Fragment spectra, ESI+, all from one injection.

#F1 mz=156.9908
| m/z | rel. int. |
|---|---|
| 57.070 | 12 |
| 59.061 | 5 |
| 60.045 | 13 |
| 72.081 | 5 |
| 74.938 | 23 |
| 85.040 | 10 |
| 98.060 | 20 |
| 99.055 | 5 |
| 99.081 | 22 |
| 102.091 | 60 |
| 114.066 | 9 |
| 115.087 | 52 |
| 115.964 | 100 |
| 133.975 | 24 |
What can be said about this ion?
Reads as inorganic or metal-containing ion. This scan alone may not settle the call. Eluted at 6.7 min.

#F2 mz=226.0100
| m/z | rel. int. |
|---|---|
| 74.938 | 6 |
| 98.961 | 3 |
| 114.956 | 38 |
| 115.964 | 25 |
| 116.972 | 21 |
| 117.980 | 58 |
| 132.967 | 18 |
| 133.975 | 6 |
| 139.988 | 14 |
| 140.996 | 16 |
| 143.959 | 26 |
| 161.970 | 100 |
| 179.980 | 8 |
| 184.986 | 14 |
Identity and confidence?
Reads as inorganic or metal-containing ion. Eluted at 6.6 min.

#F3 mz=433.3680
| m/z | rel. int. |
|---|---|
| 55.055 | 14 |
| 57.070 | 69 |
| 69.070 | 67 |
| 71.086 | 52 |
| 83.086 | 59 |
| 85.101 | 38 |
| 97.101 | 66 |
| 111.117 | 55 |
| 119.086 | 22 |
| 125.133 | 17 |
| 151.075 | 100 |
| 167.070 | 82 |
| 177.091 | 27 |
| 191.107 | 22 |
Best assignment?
Ion formula probably C28H49O3+. Class: Prenol lipids. This scan alone may not settle the call. Eluted at 6.6 min.
Peaks:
- 191.107 C12H15O2+
- 177.091 C11H13O2+
- 167.070 C9H11O3+
- 151.075 C9H11O2+
- 125.133 C9H17+
- 119.086 C9H11+
- 111.117 C8H15+
- 97.101 C7H13+
- 85.101 C6H13+
- 83.086 C6H11+
- 71.086 C5H11+
- 69.070 C5H9+
- 57.070 C4H9+
- 55.055 C4H7+

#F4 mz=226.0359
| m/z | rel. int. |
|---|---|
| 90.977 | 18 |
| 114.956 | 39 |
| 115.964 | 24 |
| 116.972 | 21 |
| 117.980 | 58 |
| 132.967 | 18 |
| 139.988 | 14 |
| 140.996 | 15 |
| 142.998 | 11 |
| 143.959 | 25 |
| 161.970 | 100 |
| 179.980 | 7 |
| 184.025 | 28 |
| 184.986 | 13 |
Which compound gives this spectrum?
Reads as inorganic or metal-containing ion. Eluted at 6.7 min.

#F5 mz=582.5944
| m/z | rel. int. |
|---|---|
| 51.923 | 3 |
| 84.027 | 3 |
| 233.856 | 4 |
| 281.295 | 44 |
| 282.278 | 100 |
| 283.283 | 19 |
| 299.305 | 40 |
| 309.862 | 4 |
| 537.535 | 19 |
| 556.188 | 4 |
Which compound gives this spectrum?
[M+NH4]+ of C36H72N2O2; a weak lead is N-[2-(hexadecanoylamino)ethyl]octadecanamide, CCCCCCCCCCCCCCCCCC(=O)NCCNC(=O)CCCCCCCCCCCCCCC or something close to it. Eluted at 6.7 min.
Possible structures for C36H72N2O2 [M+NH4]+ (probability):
- N-[2-(hexadecanoylamino)ethyl]octadecanamide, CCCCCCCCCCCCCCCCCC(=O)NCCNC(=O)CCCCCCCCCCCCCCC (0.54)
- something else (0.46)
Peaks:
- 537.535 C34H69N2O2+ (C2H7N lost)
- 299.305 C18H39N2O+
- 282.278 C18H36NO+
- 281.295 C18H37N2+

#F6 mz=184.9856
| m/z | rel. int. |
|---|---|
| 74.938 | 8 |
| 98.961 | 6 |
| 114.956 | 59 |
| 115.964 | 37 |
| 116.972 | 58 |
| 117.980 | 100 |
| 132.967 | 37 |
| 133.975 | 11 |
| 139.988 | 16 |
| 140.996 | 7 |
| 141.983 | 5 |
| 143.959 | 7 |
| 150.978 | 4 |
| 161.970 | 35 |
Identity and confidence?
Reads as inorganic or metal-containing ion. Eluted at 6.4 min.

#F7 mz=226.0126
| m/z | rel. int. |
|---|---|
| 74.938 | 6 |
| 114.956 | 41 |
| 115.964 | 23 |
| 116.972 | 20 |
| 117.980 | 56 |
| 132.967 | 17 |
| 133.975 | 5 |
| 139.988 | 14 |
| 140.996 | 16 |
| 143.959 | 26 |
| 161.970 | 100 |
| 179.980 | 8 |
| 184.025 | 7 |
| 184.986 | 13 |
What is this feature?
Reads as inorganic or metal-containing ion. Eluted at 6.2 min.

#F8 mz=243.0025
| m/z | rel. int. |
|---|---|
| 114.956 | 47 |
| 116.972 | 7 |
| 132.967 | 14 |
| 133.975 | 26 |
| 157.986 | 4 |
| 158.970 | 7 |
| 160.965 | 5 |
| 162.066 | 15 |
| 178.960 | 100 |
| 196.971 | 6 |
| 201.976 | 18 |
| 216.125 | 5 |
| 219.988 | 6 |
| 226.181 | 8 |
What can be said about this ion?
Reads as inorganic or metal-containing ion. Eluted at 6.6 min.

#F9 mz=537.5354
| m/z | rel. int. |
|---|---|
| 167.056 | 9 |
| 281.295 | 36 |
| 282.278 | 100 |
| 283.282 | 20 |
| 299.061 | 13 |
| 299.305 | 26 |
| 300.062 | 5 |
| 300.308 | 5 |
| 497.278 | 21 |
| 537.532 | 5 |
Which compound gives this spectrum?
[M+H]+ of C34H68N2O2; a weak lead is N-[2-(hexadecanoylamino)ethyl]hexadecanamide, CCCCCCCCCCCCCCCC(=O)NCCNC(=O)CCCCCCCCCCCCCCC or something close to it. Class: Fatty Acyls. This scan alone may not settle the call. Eluted at 6.7 min.
Possible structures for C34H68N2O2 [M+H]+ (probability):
- N-[2-(hexadecanoylamino)ethyl]hexadecanamide, CCCCCCCCCCCCCCCC(=O)NCCNC(=O)CCCCCCCCCCCCCCC (0.62)
- something else (0.38)
Peaks:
- 537.532 C34H69N2O2+ (precursor)
- 299.305 C18H39N2O+
- 282.278 C18H36NO+
- 281.295 C18H37N2+

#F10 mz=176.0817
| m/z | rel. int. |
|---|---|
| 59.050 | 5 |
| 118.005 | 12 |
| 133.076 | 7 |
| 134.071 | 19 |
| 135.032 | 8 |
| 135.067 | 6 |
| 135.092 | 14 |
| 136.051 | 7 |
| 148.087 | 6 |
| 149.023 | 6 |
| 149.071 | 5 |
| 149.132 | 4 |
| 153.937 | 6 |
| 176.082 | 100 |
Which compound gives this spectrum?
The ion is C9H10N3O+. Eluted at 6.1 min.

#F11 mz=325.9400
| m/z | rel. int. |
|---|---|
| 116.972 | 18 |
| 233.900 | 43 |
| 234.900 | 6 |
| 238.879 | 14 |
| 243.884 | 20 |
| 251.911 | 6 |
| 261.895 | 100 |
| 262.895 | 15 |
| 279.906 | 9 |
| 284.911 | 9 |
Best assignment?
Reads as inorganic or metal-containing ion. Eluted at 6.5 min.

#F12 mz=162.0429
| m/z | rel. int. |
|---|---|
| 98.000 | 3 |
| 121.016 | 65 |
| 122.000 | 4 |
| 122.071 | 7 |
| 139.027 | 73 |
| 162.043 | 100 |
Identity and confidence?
Reads as calcium adduct ion (CaC2H10N4O2+). Eluted at 6.6 min.

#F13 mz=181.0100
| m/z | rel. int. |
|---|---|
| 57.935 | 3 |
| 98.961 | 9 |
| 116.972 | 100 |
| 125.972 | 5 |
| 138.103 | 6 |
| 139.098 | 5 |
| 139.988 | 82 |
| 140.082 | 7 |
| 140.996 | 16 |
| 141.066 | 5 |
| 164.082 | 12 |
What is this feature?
Reads as inorganic or metal-containing ion. This scan alone may not settle the call. Eluted at 6.7 min.

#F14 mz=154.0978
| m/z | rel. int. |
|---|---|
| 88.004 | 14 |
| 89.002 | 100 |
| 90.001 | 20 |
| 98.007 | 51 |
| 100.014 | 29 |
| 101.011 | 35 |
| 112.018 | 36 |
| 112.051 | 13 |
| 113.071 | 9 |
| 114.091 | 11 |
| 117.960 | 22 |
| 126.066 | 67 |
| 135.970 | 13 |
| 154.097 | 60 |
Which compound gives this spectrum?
C7H12N3O+; most likely C7H11N3O as [M+H]+. No structure assigned. Much of the strong signal is not assigned to this ion. Eluted at 6.6 min.

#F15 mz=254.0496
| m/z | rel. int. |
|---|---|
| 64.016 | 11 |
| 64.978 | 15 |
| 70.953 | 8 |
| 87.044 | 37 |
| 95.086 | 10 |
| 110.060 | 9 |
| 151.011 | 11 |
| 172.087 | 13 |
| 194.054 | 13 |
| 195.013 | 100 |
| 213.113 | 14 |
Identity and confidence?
Fragments with one fitting formula: 95.086 C7H11+, 87.044 C4H7O2+. No confident formula. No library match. Eluted at 6.7 min.

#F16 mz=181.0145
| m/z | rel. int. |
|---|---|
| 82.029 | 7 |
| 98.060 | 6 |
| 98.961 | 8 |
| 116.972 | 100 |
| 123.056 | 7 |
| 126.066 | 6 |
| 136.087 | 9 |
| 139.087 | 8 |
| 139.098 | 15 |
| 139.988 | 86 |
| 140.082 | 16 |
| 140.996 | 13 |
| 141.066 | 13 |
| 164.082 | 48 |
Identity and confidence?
Reads as nickel adduct ion (NiC6H9N3+). Eluted at 6.2 min.

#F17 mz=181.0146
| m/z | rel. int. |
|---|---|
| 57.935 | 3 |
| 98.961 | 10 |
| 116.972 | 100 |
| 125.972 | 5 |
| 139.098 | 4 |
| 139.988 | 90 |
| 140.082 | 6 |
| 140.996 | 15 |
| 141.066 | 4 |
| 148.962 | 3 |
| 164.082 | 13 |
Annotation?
Reads as nickel adduct ion (NiC6H9N3+). Eluted at 6.5 min.

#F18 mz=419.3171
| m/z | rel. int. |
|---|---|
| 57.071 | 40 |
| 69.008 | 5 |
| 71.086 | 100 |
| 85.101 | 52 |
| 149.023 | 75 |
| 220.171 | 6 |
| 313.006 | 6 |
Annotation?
C26H43O4+; most likely C26H42O4 as [M+H]+. No structure assigned. Class: Benzene and substituted derivatives. Eluted at 6.1 min.
Possible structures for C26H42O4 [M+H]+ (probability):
- Diisononyl phthalate, CC(C)CCCCCCOC(=O)c1ccccc1C(=O)OCCCCCCC(C)C (0.30)
- Bis(3,5,5-trimethylhexyl) phthalate, CC(CCOC(=O)c1ccccc1C(=O)OCCC(C)CC(C)(C)C)CC(C)(C)C (0.05)
- bis(2,4-dimethylheptyl) benzene-1,2-dicarboxylate, CCCC(C)CC(C)COC(=O)c1ccccc1C(=O)OCC(C)CC(C)CCC (0.03)
- something else (0.62)
Peaks:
- 149.023 C8H5O3+
- 85.101 C6H13+
- 71.086 C5H11+
- 57.071 C4H9+

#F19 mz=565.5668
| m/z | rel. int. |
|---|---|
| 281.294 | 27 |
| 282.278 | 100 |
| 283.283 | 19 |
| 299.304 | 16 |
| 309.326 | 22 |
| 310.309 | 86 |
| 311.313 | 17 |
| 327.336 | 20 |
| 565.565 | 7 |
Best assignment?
Likely N-[2-(hexadecanoylamino)ethyl]octadecanamide, CCCCCCCCCCCCCCCCCC(=O)NCCNC(=O)CCCCCCCCCCCCCCC or a close isomer (C36H72N2O2, [M+H]+). Class: Fatty Acyls. Eluted at 6.2 min.
Possible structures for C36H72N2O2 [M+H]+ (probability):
- N-[2-(hexadecanoylamino)ethyl]octadecanamide, CCCCCCCCCCCCCCCCCC(=O)NCCNC(=O)CCCCCCCCCCCCCCC (0.73)
- something else (0.27)
Peaks:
- 565.565 C36H73N2O2+ (precursor)
- 327.336 C20H43N2O+
- 310.309 C20H40NO+
- 309.326 C20H41N2+
- 299.304 C18H39N2O+
- 282.278 C18H36NO+
- 281.294 C18H37N2+

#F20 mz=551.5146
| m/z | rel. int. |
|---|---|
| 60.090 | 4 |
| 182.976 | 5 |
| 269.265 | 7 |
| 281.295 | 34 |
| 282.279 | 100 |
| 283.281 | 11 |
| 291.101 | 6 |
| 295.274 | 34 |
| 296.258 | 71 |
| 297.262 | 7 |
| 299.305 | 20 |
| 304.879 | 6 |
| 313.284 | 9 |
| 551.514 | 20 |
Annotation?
Ion formula probably C34H67N2O3+. Eluted at 6.2 min.
Peaks:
- 551.514 C34H67N2O3+ (precursor)
- 313.284 C18H37N2O2+
- 299.305 C18H39N2O+
- 296.258 C18H34NO2+
- 295.274 C18H35N2O+
- 282.279 C18H36NO+
- 281.295 C18H37N2+

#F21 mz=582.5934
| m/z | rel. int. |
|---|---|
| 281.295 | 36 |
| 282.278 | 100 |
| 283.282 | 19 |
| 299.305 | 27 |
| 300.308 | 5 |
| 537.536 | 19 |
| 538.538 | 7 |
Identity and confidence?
Likely N-[2-(hexadecanoylamino)ethyl]octadecanamide, CCCCCCCCCCCCCCCCCC(=O)NCCNC(=O)CCCCCCCCCCCCCCC or a close isomer (C36H72N2O2, [M+NH4]+). Eluted at 6.1 min.
Possible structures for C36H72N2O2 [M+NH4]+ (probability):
- N-[2-(hexadecanoylamino)ethyl]octadecanamide, CCCCCCCCCCCCCCCCCC(=O)NCCNC(=O)CCCCCCCCCCCCCCC (0.72)
- something else (0.28)
Peaks:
- 537.536 C34H69N2O2+ (C2H7N lost)
- 299.305 C18H39N2O+
- 282.278 C18H36NO+
- 281.295 C18H37N2+

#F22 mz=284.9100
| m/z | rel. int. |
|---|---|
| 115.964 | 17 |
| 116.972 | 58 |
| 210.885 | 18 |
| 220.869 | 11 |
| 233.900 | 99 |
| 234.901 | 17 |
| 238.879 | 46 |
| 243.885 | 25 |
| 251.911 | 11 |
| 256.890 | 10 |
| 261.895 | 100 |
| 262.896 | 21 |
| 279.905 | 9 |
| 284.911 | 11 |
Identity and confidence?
Reads as inorganic or metal-containing ion. Eluted at 6.6 min.

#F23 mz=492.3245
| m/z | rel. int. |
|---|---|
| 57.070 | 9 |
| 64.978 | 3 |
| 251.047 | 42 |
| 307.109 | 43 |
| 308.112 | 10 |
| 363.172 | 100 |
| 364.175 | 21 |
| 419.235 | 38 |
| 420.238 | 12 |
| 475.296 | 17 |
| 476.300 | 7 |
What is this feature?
[M+NH4]+ of C28H43O4P; best candidate, uncertain: bis(2,4-ditert-butylphenyl) hydrogen phosphate, CC(C)(C)c1ccc(OP(=O)(O)Oc2ccc(C(C)(C)C)cc2C(C)(C)C)c(C(C)(C)C)c1. Class: Organic phosphoric acids and derivatives. Eluted at 6.7 min.
Possible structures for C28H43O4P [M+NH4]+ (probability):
- bis(2,4-ditert-butylphenyl) hydrogen phosphate, CC(C)(C)c1ccc(OP(=O)(O)Oc2ccc(C(C)(C)C)cc2C(C)(C)C)c(C(C)(C)C)c1 (0.64)
- bis(2,6-ditert-butylphenyl) hydrogen phosphate, CC(C)(C)c1cccc(C(C)(C)C)c1OP(=O)(O)Oc1c(C(C)(C)C)cccc1C(C)(C)C (0.04)
- bis(3,5-ditert-butylphenyl) hydrogen phosphate, CC(C)(C)c1cc(OP(=O)(O)Oc2cc(C(C)(C)C)cc(C(C)(C)C)c2)cc(C(C)(C)C)c1 (0.03)
- something else (0.29)
Peaks:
- 475.296 C28H44O4P+ (NH3 lost)
- 419.235 C24H36O4P+ (C4H11N lost)
- 363.172 C20H28O4P+ (C8H19N lost)
- 307.109 C16H20O4P+ (C12H27N lost)
- 251.047 C12H12O4P+
- 57.070 C4H9+

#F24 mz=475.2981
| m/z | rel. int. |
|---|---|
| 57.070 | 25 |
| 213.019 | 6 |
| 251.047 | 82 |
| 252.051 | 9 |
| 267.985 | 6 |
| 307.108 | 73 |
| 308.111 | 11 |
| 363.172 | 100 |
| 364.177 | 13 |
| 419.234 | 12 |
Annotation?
C28H44O4P+; most likely C28H43O4P as [M+H]+. No structure assigned. Class: Organic phosphoric acids and derivatives. Eluted at 6.5 min.
Possible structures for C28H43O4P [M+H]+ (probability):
- bis(2,4-ditert-butylphenyl) hydrogen phosphate, CC(C)(C)c1ccc(OP(=O)(O)Oc2ccc(C(C)(C)C)cc2C(C)(C)C)c(C(C)(C)C)c1 (0.30)
- bis(2,6-ditert-butylphenyl) hydrogen phosphate, CC(C)(C)c1cccc(C(C)(C)C)c1OP(=O)(O)Oc1c(C(C)(C)C)cccc1C(C)(C)C (0.07)
- CC(C)(C)CC(C)(C)c1ccc(OP(=O)(O)Oc2ccc(C(C)(C)CC(C)(C)C)cc2)cc1 (0.04)
- bis(3,5-ditert-butylphenyl) hydrogen phosphate, CC(C)(C)c1cc(OP(=O)(O)Oc2cc(C(C)(C)C)cc(C(C)(C)C)c2)cc(C(C)(C)C)c1 (0.03)
- something else (0.56)
Peaks:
- 419.234 C24H36O4P+ (C4H8 lost)
- 363.172 C20H28O4P+ (C8H16 lost)
- 307.108 C16H20O4P+ (C12H24 lost)
- 251.047 C12H12O4P+
- 57.070 C4H9+

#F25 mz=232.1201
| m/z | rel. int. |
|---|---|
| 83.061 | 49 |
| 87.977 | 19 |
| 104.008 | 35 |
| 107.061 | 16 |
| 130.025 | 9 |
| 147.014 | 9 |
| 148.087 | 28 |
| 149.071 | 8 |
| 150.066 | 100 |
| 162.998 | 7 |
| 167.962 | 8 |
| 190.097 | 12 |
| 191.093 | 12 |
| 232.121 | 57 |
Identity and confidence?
C11H14N5O+; most likely C11H13N5O as [M+H]+. No structure assigned. This scan alone may not settle the call. Eluted at 6.7 min.
Peaks:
- 232.121 C11H14N5O+ (precursor)
- 191.093 C9H11N4O+ (C2H3N lost)
- 190.097 C10H12N3O+ (CH2N2 lost)
- 150.066 C7H8N3O+ (C4H6N2 lost)
- 149.071 C8H9N2O+ (C3H5N3 lost)
- 148.087 C8H10N3+ (C3H4N2O lost)
- 107.061 C6H7N2+ (C5H7N3O lost)
- 83.061 C4H7N2+ (C7H7N3O lost)

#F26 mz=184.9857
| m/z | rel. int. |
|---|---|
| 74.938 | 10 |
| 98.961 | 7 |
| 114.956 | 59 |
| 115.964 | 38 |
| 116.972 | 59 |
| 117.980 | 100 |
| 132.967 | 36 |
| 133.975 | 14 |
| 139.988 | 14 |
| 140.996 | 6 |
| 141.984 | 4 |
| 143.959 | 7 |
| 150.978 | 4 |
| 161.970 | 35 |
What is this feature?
Reads as inorganic or metal-containing ion. Eluted at 6.7 min.

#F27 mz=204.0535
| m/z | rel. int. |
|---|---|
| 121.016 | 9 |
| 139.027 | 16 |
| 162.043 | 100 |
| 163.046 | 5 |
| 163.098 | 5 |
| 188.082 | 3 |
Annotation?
Ion formula probably C8H11KN3O+. This ion alone may not settle the call. Eluted at 6.4 min.
Peaks:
- 162.043 C6H9KN3+ (C2H2O lost)
- 139.027 C4H8KN2O+ (C4H3N lost)
- 121.016 C4H6KN2+ (C4H5NO lost)

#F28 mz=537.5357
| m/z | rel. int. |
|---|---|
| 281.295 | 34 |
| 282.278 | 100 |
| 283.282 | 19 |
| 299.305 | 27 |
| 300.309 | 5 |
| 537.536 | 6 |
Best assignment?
[M+H]+ of C34H68N2O2; a weak lead is N-[2-(hexadecanoylamino)ethyl]hexadecanamide, CCCCCCCCCCCCCCCC(=O)NCCNC(=O)CCCCCCCCCCCCCCC or something close to it. Class: Fatty Acyls. Eluted at 6.2 min.
Possible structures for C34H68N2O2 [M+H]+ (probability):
- N-[2-(hexadecanoylamino)ethyl]hexadecanamide, CCCCCCCCCCCCCCCC(=O)NCCNC(=O)CCCCCCCCCCCCCCC (0.68)
- something else (0.32)
Peaks:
- 537.536 C34H69N2O2+ (precursor)
- 299.305 C18H39N2O+
- 282.278 C18H36NO+
- 281.295 C18H37N2+

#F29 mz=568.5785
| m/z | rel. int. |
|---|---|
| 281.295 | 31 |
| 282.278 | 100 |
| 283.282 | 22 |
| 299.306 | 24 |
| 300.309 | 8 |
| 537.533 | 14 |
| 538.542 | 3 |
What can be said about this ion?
[M+NH4]+ of C35H70N2O2; a weak lead is N-[2-(hexadecanoylamino)ethyl]heptadecanamide, CCCCCCCCCCCCCCCCC(=O)NCCNC(=O)CCCCCCCCCCCCCCC or something close to it. Eluted at 6.1 min.
Possible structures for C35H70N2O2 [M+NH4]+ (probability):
- N-[2-(hexadecanoylamino)ethyl]heptadecanamide, CCCCCCCCCCCCCCCCC(=O)NCCNC(=O)CCCCCCCCCCCCCCC (0.60)
- something else (0.40)
Peaks:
- 537.533 C34H69N2O2+ (CH5N lost)
- 299.306 C18H39N2O+
- 282.278 C18H36NO+
- 281.295 C18H37N2+

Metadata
Instrument: Q Exactive
Material: food
Run type: medium control
Treatment: prebiotic diet (GOS and PDX)
Project: ONR RatStudy
Accession: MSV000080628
